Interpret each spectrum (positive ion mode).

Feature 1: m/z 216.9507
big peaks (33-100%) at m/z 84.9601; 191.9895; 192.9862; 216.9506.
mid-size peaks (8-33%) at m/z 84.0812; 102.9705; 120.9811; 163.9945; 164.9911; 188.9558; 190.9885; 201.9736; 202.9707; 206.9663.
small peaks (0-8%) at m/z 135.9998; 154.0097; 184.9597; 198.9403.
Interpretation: Neutral losses: CO to 188.9558. RT 0.9 min.

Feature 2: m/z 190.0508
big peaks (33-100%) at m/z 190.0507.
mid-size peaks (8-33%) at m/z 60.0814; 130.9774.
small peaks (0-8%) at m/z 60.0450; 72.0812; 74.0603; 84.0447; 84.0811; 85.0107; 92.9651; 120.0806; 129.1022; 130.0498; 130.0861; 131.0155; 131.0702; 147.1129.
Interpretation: Neutral losses: C3H9N to 130.9774. Low-mass fragments fit 84.0447 C4H6NO+. Ranked ion formulas (unconfirmed): C5H13NNaO3S+ (score 0.09, explains 64%). RT 1.2 min.

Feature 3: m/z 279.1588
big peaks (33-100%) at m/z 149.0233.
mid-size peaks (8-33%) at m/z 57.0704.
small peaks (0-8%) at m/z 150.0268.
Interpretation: Ion C16H23O4+, likely [M+H]+ of C16H22O4; structure open. RT 0.3 min.
Structure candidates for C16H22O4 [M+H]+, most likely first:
  Dibutyl phthalate, CCCCOC(=O)c1ccccc1C(=O)OCCCC, p=0.30
  Diisobutyl phthalate, CC(C)COC(=O)c1ccccc1C(=O)OCC(C)C, p=0.11
  none of these, p=0.59
Peak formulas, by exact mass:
  57.0704: C4H9+
  149.0233: C8H5O3+

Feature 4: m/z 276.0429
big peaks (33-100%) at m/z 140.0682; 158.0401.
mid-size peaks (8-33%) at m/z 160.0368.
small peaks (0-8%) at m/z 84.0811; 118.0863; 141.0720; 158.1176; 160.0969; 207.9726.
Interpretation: No confident match or formula. RT 1.2 min.

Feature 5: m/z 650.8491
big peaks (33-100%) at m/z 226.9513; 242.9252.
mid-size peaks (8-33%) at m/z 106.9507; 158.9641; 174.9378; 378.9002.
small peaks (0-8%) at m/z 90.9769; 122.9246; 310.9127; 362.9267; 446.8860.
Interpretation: Reads as inorganic or metal-containing ion. RT 1.1 min.

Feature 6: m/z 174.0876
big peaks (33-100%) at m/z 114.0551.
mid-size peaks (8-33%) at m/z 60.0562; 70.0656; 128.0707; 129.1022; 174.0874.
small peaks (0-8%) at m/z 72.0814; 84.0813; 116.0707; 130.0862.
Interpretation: Tentatively 2-oxoarginine, N=C(N)NCCCC(=O)C(=O)O (C6H11N3O3, [M+H]+). RT 1.3 min.
Structure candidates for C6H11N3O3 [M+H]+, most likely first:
  2-oxoarginine, N=C(N)NCCCC(=O)C(=O)O, p=0.51
  none of these, p=0.49
Peak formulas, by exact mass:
  70.0656: C4H8N+
  72.0814: C4H10N+
  84.0813: C5H10N+ (loss of CH2N2O3)
  114.0551: C5H8NO2+ (loss of CH4N2O)
  116.0707: C5H10NO2+ (loss of CH2N2O)
  174.0874: C6H12N3O3+ (precursor)

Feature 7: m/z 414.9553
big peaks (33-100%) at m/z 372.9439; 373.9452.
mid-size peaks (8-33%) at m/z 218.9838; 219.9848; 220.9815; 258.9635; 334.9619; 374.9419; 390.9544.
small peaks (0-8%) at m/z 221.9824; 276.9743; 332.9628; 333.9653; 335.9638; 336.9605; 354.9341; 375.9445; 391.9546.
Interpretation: Reads as inorganic or metal-containing ion. RT 0.8 min.

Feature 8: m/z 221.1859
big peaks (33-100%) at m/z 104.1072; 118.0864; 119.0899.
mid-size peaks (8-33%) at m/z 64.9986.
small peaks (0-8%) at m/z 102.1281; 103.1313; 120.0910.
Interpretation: Ion formula probably C10H25N2O3+. RT 1.2 min.
Peak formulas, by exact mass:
  102.1281: C6H16N+
  104.1072: C5H14NO+
  118.0864: C5H12NO2+

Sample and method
Sample origin: Pavona decussata
MS platform: ThermoTM Q-ExactiveTM mass spectrometer
Preparation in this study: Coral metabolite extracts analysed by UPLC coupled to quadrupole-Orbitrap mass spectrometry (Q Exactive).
Material: coral
Project: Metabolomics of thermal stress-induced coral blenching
